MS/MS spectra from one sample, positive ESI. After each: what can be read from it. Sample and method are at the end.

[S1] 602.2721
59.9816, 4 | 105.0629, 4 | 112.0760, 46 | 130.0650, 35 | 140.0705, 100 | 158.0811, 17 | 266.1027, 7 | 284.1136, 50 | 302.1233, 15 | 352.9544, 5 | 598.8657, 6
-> Candidate ion formulas, none certain: C28H45NO11P+ 0.25; C33H41NNaO8+ 0.11. Small ions: 130.0650 C9H8N+, 112.0760 C6H10NO+. It comes off at 123 s.

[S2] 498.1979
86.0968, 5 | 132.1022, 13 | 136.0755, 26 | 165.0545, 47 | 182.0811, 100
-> Tentative composition C23H32NO11+. Estimated probability 0.53. It comes off at 138 s.
Peak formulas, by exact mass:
- 86.0968 = C5H12N+
- 132.1022 = C6H14NO2+
- 136.0755 = C8H10NO+
- 165.0545 = C9H9O3+
- 182.0811 = C9H12NO3+

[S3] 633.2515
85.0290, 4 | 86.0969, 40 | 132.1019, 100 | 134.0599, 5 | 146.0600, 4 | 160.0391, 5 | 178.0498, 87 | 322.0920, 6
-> Candidate ion formulas, none certain: C27H41N2O15+ 0.10. Small ions: 86.0969 C5H12N+. It comes off at 138 s.

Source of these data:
Organism or sample type: Brassica oleracea
Instrument: Orbitrap Fusion
Setting: botanical garden, adult live plants
Material: leaf
Study: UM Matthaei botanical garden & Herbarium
Keywords: Plant peptides
MassIVE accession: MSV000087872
